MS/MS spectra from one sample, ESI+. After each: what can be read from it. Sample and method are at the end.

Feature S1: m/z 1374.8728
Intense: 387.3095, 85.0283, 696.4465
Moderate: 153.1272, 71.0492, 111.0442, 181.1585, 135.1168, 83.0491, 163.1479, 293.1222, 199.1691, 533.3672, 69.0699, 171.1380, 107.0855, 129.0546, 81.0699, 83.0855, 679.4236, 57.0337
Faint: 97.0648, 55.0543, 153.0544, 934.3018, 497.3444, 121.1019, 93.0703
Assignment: Tentatively CCCCCCCCCC(CC(=O)OC(CCCCCCC)CC(=O)O)OC1OC(C)C(O)C(O)C1OC1OC(C)C(O)C(O)C1O or a related isomer (C34H62O13, [2M+NH4]+). Another ion of the same compound would help confirm this. It comes off at 8.2 min.
Peak formulas, by exact mass: m/z 55.0543 C4H7+; m/z 57.0337 C3H5O+; m/z 69.0699 C5H9+; m/z 71.0492 C4H7O+; m/z 81.0699 C6H9+; m/z 83.0491 C5H7O+; m/z 83.0855 C6H11+; m/z 85.0283 C4H5O2+; m/z 93.0703 C7H9+; m/z 97.0648 C6H9O+; m/z 107.0855 C8H11+; m/z 111.0442 C6H7O2+; m/z 121.1019 C9H13+; m/z 129.0546 C6H9O3+; m/z 135.1168 C10H15+; m/z 153.0544 C8H9O3+; m/z 153.1272 C10H17O+; m/z 163.1479 C12H19+; m/z 171.1380 C10H19O2+; m/z 181.1585 C12H21O+; m/z 199.1691 C12H23O2+; m/z 293.1222 C12H21O8+; m/z 387.3095 C22H43O5+

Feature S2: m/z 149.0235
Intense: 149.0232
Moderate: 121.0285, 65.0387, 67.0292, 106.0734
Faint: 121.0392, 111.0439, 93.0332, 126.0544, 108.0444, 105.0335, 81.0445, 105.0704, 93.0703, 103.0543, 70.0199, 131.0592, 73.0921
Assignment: Ion formula C8H5O3+; adduct and structure open. It comes off at 8.3 min.

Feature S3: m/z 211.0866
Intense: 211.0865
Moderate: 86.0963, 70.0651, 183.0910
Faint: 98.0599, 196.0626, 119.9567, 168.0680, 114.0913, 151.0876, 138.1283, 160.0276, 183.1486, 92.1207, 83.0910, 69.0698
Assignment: Ion formula C13H11N2O+; adduct and structure open. It comes off at 8.3 min.

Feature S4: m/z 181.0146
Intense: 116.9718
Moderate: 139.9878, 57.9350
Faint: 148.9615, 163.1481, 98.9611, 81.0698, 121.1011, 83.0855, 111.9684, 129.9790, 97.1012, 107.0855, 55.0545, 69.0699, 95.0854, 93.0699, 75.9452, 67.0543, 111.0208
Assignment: Reads as inorganic or metal-containing ion. It comes off at 8.4 min.

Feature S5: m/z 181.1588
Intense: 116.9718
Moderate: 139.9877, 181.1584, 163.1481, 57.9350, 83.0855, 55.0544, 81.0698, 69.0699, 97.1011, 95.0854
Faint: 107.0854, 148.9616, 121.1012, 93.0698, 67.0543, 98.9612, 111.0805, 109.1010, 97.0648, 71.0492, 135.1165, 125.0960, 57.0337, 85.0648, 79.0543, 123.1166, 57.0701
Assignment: Ion formula C12H21O+; adduct and structure open. Some main peaks are unassigned, so the spectrum may be mixed. It comes off at 8.4 min.

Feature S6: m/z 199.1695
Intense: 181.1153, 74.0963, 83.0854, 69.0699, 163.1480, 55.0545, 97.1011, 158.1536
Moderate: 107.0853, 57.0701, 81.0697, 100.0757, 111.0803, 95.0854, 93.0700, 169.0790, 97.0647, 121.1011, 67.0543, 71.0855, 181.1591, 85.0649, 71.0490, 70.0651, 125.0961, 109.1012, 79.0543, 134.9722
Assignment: Mass differences fit H2O to 181.1591, 2 H2O to 163.1480. Low-mass fragments fit 158.1536 C9H20NO+, 125.0961 C8H13O+, 111.0803 C7H11O+, 109.1012 C8H13+, 97.1011 C7H13+, 97.0647 C6H9O+, 95.0854 C7H11+, 85.0649 C5H9O+, 83.0854 C6H11+, 81.0697 C6H9+, 71.0855 C5H11+, 71.0490 C4H7O+, 69.0699 C5H9+, 67.0543 C5H7+, 57.0701 C4H9+, 55.0545 C4H7+. No formula scored well. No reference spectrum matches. It comes off at 8.4 min.

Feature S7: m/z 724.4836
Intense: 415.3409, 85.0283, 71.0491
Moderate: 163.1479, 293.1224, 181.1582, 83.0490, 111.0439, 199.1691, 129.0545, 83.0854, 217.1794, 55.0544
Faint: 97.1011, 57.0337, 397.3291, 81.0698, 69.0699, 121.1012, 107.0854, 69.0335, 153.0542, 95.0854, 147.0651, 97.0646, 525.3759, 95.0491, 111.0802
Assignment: Tentatively CCCCCCCCCC(CC(=O)O)OC(=O)CC(CCCCCCCCC)OC1OC(C)C(O)C(O)C1OC1OC(C)C(O)C(O)C1O or a related isomer (C36H66O13, [M+NH4]+). It comes off at 8.7 min.
Chance of each structure for C36H66O13 [M+NH4]+: CCCCCCCCCC(CC(=O)O)OC(=O)CC(CCCCCCCCC)OC1OC(C)C(O)C(O)C1OC1OC(C)C(O)C(O)C1O (0.23); other (0.77)
Peak formulas, by exact mass: m/z 55.0544 C4H7+; m/z 57.0337 C3H5O+; m/z 69.0335 C4H5O+; m/z 69.0699 C5H9+; m/z 71.0491 C4H7O+; m/z 81.0698 C6H9+; m/z 83.0490 C5H7O+; m/z 83.0854 C6H11+; m/z 85.0283 C4H5O2+; m/z 95.0854 C7H11+; m/z 97.1011 C7H13+; m/z 107.0854 C8H11+; m/z 111.0439 C6H7O2+; m/z 121.1012 C9H13+; m/z 129.0545 C6H9O3+; m/z 153.0542 C8H9O3+; m/z 163.1479 C12H19+; m/z 181.1582 C12H21O+; m/z 199.1691 C12H23O2+; m/z 217.1794 C12H25O3+; m/z 293.1224 C12H21O8+; m/z 415.3409 C24H47O5+

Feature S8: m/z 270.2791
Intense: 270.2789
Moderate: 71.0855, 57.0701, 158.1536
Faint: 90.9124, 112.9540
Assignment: Likely formula C17H35NO ([M+H]+, ion C17H36NO+). It comes off at 8.7 min.
Peak formulas, by exact mass: m/z 57.0701 C4H9+; m/z 71.0855 C5H11+; m/z 158.1536 C9H20NO+; m/z 270.2789 C17H36NO+ (precursor)

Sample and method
Sample origin: Pseudomonas aeruginosa
Instrument: Q Exactive
Study design: Eight clinical Pseudomonas aeruginosa isolates from cystic fibrosis patients were cultured in LB and extracted with three solvent methods to profile specialized metabolites such as quinolones, rhamnolipids, phenazines and pyochelins. Extraction solvent effects on metabolite diversity were compared.
Preparation in this study: Overnight LB cultures extracted with ethyl acetate then methanol, methanol, or ethanol; Q Exactive with Vanquish UHPLC, C18 column, positive mode, water/acetonitrile with 0.1% formic acid, data-dependent MS/MS.
Strain: isolate VVP3
Medium: Lysogeny Broth (LB)
Material: culture
Extract: ethanol
Health: cystic fibrosis clinical isolate
Title: P aeruginosa specialized metabolome
